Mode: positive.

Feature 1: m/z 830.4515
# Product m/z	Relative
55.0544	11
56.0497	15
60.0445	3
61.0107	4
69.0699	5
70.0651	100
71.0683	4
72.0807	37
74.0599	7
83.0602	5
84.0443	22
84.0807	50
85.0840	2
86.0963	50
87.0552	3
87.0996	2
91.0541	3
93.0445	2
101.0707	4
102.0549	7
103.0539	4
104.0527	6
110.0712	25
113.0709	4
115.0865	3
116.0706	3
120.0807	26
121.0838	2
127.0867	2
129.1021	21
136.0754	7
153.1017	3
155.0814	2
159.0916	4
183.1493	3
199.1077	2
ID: By mass alone: 136.0754 C8H10NO+, 129.1021 C6H13N2O+, 120.0807 C8H10N+, 110.0712 C5H8N3+, 102.0549 C4H8NO2+, 86.0963 C5H12N+, 84.0807 C5H10N+, 84.0443 C4H6NO+, 74.0599 C3H8NO+, 72.0807 C4H10N+, 70.0651 C4H8N+, 69.0699 C5H9+, 56.0497 C3H6N+, 55.0544 C4H7+. Commonly read as 120.0807 (phenylalanine immonium), 110.0712 (histidine immonium), 86.0963 (leucine or isoleucine immonium), though other structures fit. No confident formula. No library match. RT = 5.2 min

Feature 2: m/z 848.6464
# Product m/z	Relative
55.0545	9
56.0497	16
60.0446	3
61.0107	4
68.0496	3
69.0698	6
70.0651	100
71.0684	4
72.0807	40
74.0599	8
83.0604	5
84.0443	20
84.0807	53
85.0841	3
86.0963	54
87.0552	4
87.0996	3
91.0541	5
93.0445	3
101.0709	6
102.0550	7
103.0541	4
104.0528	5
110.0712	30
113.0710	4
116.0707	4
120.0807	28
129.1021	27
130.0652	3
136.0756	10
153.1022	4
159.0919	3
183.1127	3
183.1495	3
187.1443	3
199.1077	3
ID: By mass alone: 136.0756 C8H10NO+, 129.1021 C6H13N2O+, 120.0807 C8H10N+, 110.0712 C5H8N3+, 102.0550 C4H8NO2+, 101.0709 C4H9N2O+, 91.0541 C7H7+, 86.0963 C5H12N+, 84.0807 C5H10N+, 84.0443 C4H6NO+, 74.0599 C3H8NO+, 72.0807 C4H10N+, 70.0651 C4H8N+, 69.0698 C5H9+, 56.0497 C3H6N+, 55.0545 C4H7+. Commonly read as 120.0807 (phenylalanine immonium), 110.0712 (histidine immonium), 86.0963 (leucine or isoleucine immonium), though other structures fit. No confident formula. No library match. RT = 5.2 min

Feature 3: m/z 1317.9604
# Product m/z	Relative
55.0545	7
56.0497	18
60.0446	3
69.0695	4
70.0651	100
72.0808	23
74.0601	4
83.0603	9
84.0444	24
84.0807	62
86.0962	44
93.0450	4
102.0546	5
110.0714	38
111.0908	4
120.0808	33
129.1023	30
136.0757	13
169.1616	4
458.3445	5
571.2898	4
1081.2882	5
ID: By mass alone: 136.0757 C8H10NO+, 129.1023 C6H13N2O+, 120.0808 C8H10N+, 110.0714 C5H8N3+, 102.0546 C4H8NO2+, 86.0962 C5H12N+, 84.0807 C5H10N+, 84.0444 C4H6NO+, 83.0603 C4H7N2+, 72.0808 C4H10N+, 70.0651 C4H8N+, 56.0497 C3H6N+, 55.0545 C4H7+. Commonly read as 120.0808 (phenylalanine immonium), 110.0714 (histidine immonium), 86.0962 (leucine or isoleucine immonium), though other structures fit. No confident formula. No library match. RT = 5.2 min

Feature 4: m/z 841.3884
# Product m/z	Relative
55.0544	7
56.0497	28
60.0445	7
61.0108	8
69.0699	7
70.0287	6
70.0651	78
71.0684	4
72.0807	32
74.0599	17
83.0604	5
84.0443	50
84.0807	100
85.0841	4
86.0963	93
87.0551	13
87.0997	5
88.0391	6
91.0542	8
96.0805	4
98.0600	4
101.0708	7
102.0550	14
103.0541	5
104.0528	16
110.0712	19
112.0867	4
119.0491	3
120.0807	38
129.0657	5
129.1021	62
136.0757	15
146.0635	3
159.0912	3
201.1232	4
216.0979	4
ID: By mass alone: 136.0757 C8H10NO+, 129.1021 C6H13N2O+, 120.0807 C8H10N+, 110.0712 C5H8N3+, 102.0550 C4H8NO2+, 101.0708 C4H9N2O+, 91.0542 C7H7+, 88.0391 C3H6NO2+, 87.0551 C3H7N2O+, 86.0963 C5H12N+, 84.0807 C5H10N+, 84.0443 C4H6NO+, 74.0599 C3H8NO+, 72.0807 C4H10N+, 70.0651 C4H8N+, 70.0287 C3H4NO+, 69.0699 C5H9+, 60.0445 C2H6NO+, 56.0497 C3H6N+, 55.0544 C4H7+. Commonly read as 120.0807 (phenylalanine immonium), 110.0712 (histidine immonium), 86.0963 (leucine or isoleucine immonium), though other structures fit. No confident formula. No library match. RT = 5.2 min

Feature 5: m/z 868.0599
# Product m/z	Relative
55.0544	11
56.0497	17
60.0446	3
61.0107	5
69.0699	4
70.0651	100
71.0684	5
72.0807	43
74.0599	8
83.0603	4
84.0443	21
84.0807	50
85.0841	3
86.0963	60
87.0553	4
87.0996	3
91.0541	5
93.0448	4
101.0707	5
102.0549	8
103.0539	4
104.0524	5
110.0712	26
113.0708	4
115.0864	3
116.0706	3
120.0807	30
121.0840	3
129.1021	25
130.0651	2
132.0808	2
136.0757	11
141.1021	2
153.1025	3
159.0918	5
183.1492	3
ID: By mass alone: 159.0918 C10H11N2+, 136.0757 C8H10NO+, 129.1021 C6H13N2O+, 120.0807 C8H10N+, 110.0712 C5H8N3+, 102.0549 C4H8NO2+, 101.0707 C4H9N2O+, 91.0541 C7H7+, 86.0963 C5H12N+, 84.0807 C5H10N+, 84.0443 C4H6NO+, 74.0599 C3H8NO+, 72.0807 C4H10N+, 70.0651 C4H8N+, 56.0497 C3H6N+, 55.0544 C4H7+. Commonly read as 120.0807 (phenylalanine immonium), 110.0712 (histidine immonium), 86.0963 (leucine or isoleucine immonium), though other structures fit. No confident formula. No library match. RT = 5.2 min

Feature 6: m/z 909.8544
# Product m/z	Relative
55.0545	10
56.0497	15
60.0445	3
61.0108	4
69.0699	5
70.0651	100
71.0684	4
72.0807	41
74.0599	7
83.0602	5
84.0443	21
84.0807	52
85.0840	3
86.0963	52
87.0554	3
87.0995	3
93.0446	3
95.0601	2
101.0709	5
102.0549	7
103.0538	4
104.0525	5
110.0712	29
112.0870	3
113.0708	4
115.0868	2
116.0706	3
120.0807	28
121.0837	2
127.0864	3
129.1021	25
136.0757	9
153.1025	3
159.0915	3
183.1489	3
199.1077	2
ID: By mass alone: 136.0757 C8H10NO+, 129.1021 C6H13N2O+, 120.0807 C8H10N+, 110.0712 C5H8N3+, 102.0549 C4H8NO2+, 101.0709 C4H9N2O+, 86.0963 C5H12N+, 84.0807 C5H10N+, 84.0443 C4H6NO+, 74.0599 C3H8NO+, 72.0807 C4H10N+, 70.0651 C4H8N+, 69.0699 C5H9+, 56.0497 C3H6N+, 55.0545 C4H7+. Commonly read as 120.0807 (phenylalanine immonium), 110.0712 (histidine immonium), 86.0963 (leucine or isoleucine immonium), though other structures fit. No confident formula. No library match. RT = 5.2 min

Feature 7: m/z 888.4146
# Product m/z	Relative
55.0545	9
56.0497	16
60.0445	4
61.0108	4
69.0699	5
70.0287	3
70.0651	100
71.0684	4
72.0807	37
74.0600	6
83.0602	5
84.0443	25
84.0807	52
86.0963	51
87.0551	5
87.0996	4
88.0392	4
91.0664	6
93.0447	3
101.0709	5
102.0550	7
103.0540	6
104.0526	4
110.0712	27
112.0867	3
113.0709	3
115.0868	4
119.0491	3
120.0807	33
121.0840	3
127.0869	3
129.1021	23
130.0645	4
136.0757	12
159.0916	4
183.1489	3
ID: By mass alone: 136.0757 C8H10NO+, 129.1021 C6H13N2O+, 120.0807 C8H10N+, 110.0712 C5H8N3+, 103.0540 C8H7+, 102.0550 C4H8NO2+, 86.0963 C5H12N+, 84.0807 C5H10N+, 84.0443 C4H6NO+, 83.0602 C4H7N2+, 74.0600 C3H8NO+, 72.0807 C4H10N+, 70.0651 C4H8N+, 56.0497 C3H6N+, 55.0545 C4H7+. Commonly read as 120.0807 (phenylalanine immonium), 110.0712 (histidine immonium), 86.0963 (leucine or isoleucine immonium), though other structures fit. No confident formula. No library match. RT = 5.3 min

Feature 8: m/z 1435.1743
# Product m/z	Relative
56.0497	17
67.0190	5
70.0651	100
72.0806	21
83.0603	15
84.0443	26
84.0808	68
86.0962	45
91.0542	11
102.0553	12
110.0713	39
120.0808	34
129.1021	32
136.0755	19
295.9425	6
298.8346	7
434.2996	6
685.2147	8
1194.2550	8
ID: By mass alone: 136.0755 C8H10NO+, 129.1021 C6H13N2O+, 120.0808 C8H10N+, 110.0713 C5H8N3+, 102.0553 C4H8NO2+, 91.0542 C7H7+, 86.0962 C5H12N+, 84.0808 C5H10N+, 84.0443 C4H6NO+, 83.0603 C4H7N2+, 72.0806 C4H10N+, 70.0651 C4H8N+, 56.0497 C3H6N+. Commonly read as 136.0755 (tyrosine immonium), 120.0808 (phenylalanine immonium), 110.0713 (histidine immonium), though other structures fit. No confident formula. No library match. RT = 5.2 min

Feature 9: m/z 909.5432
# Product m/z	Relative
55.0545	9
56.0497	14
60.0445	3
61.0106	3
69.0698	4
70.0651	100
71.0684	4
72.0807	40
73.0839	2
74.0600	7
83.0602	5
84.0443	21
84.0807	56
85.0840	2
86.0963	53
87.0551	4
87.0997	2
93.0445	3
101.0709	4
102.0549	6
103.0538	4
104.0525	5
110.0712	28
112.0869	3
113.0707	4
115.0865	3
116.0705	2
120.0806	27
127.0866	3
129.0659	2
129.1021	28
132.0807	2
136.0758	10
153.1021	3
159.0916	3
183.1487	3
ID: Ion formula probably C47H73N8O10+. This ion alone may not settle the call. RT = 5.2 min.
Peak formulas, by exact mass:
- 55.0545 C4H7+
- 56.0497 C3H6N+
- 70.0651 C4H8N+
- 72.0807 C4H10N+
- 74.0600 C3H8NO+
- 83.0602 C4H7N2+
- 84.0443 C4H6NO+
- 84.0807 C5H10N+
- 86.0963 C5H12N+
- 87.0551 C3H7N2O+
- 102.0549 C4H8NO2+
- 103.0538 C8H7+
- 110.0712 C5H8N3+
- 113.0707 C5H9N2O+
- 120.0806 C8H10N+
- 129.1021 C6H13N2O+
- 136.0758 C8H10NO+

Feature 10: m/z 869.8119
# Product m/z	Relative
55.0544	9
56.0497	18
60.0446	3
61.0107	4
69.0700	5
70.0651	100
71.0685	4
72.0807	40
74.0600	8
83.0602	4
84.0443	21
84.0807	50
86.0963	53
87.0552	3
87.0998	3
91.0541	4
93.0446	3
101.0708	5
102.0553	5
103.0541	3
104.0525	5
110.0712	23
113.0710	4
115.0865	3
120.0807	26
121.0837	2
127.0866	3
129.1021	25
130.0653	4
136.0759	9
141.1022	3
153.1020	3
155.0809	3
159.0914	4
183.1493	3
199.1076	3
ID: By mass alone: 136.0759 C8H10NO+, 129.1021 C6H13N2O+, 120.0807 C8H10N+, 110.0712 C5H8N3+, 101.0708 C4H9N2O+, 86.0963 C5H12N+, 84.0807 C5H10N+, 84.0443 C4H6NO+, 74.0600 C3H8NO+, 72.0807 C4H10N+, 70.0651 C4H8N+, 69.0700 C5H9+, 56.0497 C3H6N+, 55.0544 C4H7+. Commonly read as 120.0807 (phenylalanine immonium), 110.0712 (histidine immonium), 86.0963 (leucine or isoleucine immonium), though other structures fit. No confident formula. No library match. RT = 5.2 min

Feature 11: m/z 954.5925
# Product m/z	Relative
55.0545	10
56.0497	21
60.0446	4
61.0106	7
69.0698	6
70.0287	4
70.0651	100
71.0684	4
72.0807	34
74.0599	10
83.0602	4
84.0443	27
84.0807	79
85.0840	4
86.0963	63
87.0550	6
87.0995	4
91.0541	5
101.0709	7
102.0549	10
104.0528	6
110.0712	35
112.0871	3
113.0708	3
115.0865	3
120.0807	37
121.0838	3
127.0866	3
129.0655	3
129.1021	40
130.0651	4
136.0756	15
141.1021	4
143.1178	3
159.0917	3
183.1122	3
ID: By mass alone: 136.0756 C8H10NO+, 129.1021 C6H13N2O+, 120.0807 C8H10N+, 110.0712 C5H8N3+, 102.0549 C4H8NO2+, 101.0709 C4H9N2O+, 87.0550 C3H7N2O+, 86.0963 C5H12N+, 84.0807 C5H10N+, 84.0443 C4H6NO+, 74.0599 C3H8NO+, 72.0807 C4H10N+, 70.0651 C4H8N+, 69.0698 C5H9+, 56.0497 C3H6N+, 55.0545 C4H7+. Commonly read as 136.0756 (tyrosine immonium), 120.0807 (phenylalanine immonium), 110.0712 (histidine immonium), though other structures fit. No confident formula. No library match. RT = 5.2 min

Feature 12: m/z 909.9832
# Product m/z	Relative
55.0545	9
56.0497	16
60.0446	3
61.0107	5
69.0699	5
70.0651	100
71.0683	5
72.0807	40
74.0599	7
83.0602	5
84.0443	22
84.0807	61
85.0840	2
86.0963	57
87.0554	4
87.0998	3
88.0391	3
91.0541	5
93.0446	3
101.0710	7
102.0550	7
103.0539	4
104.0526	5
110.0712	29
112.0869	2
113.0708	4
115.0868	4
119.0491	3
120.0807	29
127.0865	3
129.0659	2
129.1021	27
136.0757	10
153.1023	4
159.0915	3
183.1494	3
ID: By mass alone: 136.0757 C8H10NO+, 129.1021 C6H13N2O+, 120.0807 C8H10N+, 110.0712 C5H8N3+, 102.0550 C4H8NO2+, 101.0710 C4H9N2O+, 91.0541 C7H7+, 86.0963 C5H12N+, 84.0807 C5H10N+, 84.0443 C4H6NO+, 83.0602 C4H7N2+, 74.0599 C3H8NO+, 72.0807 C4H10N+, 70.0651 C4H8N+, 56.0497 C3H6N+, 55.0545 C4H7+. Commonly read as 120.0807 (phenylalanine immonium), 110.0712 (histidine immonium), 86.0963 (leucine or isoleucine immonium), though other structures fit. No confident formula. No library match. RT = 5.2 min

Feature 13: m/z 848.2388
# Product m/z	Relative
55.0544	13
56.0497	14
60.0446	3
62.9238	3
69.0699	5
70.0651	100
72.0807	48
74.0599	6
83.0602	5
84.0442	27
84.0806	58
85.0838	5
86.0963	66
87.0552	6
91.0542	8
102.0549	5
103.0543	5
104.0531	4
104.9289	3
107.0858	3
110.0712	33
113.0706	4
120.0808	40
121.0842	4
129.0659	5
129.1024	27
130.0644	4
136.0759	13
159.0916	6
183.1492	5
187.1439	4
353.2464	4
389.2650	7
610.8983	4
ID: By mass alone: 159.0916 C10H11N2+, 136.0759 C8H10NO+, 129.1024 C6H13N2O+, 120.0808 C8H10N+, 110.0712 C5H8N3+, 103.0543 C8H7+, 91.0542 C7H7+, 87.0552 C3H7N2O+, 86.0963 C5H12N+, 84.0806 C5H10N+, 84.0442 C4H6NO+, 83.0602 C4H7N2+, 74.0599 C3H8NO+, 72.0807 C4H10N+, 70.0651 C4H8N+, 69.0699 C5H9+, 56.0497 C3H6N+, 55.0544 C4H7+. Commonly read as 120.0808 (phenylalanine immonium), 110.0712 (histidine immonium), 86.0963 (leucine or isoleucine immonium), though other structures fit. No confident formula. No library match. RT = 5.2 min

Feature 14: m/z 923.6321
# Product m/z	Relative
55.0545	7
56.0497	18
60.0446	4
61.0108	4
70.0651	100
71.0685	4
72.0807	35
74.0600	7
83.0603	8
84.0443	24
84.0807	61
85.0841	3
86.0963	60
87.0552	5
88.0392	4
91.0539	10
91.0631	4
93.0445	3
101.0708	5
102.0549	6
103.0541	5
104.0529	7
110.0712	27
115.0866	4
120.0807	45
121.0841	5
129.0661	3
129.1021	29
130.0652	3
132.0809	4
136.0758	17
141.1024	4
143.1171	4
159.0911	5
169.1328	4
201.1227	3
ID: By mass alone: 159.0911 C10H11N2+, 136.0758 C8H10NO+, 129.1021 C6H13N2O+, 120.0807 C8H10N+, 110.0712 C5H8N3+, 103.0541 C8H7+, 102.0549 C4H8NO2+, 101.0708 C4H9N2O+, 91.0539 C7H7+, 87.0552 C3H7N2O+, 86.0963 C5H12N+, 84.0807 C5H10N+, 84.0443 C4H6NO+, 83.0603 C4H7N2+, 74.0600 C3H8NO+, 72.0807 C4H10N+, 70.0651 C4H8N+, 56.0497 C3H6N+, 55.0545 C4H7+. Commonly read as 136.0758 (tyrosine immonium), 120.0807 (phenylalanine immonium), 110.0712 (histidine immonium), though other structures fit. No confident formula. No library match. RT = 5.2 min

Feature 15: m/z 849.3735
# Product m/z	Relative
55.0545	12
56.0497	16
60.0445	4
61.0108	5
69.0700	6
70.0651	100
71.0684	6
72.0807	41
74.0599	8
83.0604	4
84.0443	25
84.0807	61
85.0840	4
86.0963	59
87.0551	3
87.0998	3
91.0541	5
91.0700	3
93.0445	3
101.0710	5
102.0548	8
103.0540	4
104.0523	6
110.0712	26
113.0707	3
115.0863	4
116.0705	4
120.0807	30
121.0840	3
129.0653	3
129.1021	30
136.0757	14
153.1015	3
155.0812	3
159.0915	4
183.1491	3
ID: By mass alone: 136.0757 C8H10NO+, 129.1021 C6H13N2O+, 120.0807 C8H10N+, 110.0712 C5H8N3+, 102.0548 C4H8NO2+, 86.0963 C5H12N+, 84.0807 C5H10N+, 84.0443 C4H6NO+, 74.0599 C3H8NO+, 72.0807 C4H10N+, 70.0651 C4H8N+, 69.0700 C5H9+, 56.0497 C3H6N+, 55.0545 C4H7+. Commonly read as 120.0807 (phenylalanine immonium), 110.0712 (histidine immonium), 86.0963 (leucine or isoleucine immonium), though other structures fit. No confident formula. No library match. RT = 5.2 min

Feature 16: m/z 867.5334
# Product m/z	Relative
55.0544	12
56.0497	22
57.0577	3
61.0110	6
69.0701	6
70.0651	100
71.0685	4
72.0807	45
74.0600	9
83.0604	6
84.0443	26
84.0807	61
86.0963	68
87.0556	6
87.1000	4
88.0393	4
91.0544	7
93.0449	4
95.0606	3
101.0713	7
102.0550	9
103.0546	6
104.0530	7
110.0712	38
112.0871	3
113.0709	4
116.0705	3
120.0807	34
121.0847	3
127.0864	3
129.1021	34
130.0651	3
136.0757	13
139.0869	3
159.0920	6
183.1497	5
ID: By mass alone: 159.0920 C10H11N2+, 136.0757 C8H10NO+, 129.1021 C6H13N2O+, 120.0807 C8H10N+, 110.0712 C5H8N3+, 103.0546 C8H7+, 102.0550 C4H8NO2+, 101.0713 C4H9N2O+, 91.0544 C7H7+, 87.0556 C3H7N2O+, 86.0963 C5H12N+, 84.0807 C5H10N+, 84.0443 C4H6NO+, 83.0604 C4H7N2+, 74.0600 C3H8NO+, 72.0807 C4H10N+, 70.0651 C4H8N+, 69.0701 C5H9+, 56.0497 C3H6N+, 55.0544 C4H7+. Commonly read as 120.0807 (phenylalanine immonium), 110.0712 (histidine immonium), 86.0963 (leucine or isoleucine immonium), though other structures fit. No confident formula. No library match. RT = 5.2 min

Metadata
Species: Mus musculus
Mass spectrometer: Q Exactive
Study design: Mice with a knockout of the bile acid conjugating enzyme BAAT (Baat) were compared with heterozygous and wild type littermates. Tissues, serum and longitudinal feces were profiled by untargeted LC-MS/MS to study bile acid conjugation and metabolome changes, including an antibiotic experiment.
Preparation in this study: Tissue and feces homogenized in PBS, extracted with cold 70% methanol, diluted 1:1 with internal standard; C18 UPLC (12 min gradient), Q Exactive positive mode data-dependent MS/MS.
Material: ileum
Extract: 70% methanol
Dataset: BAAT knockout mouse metabolome
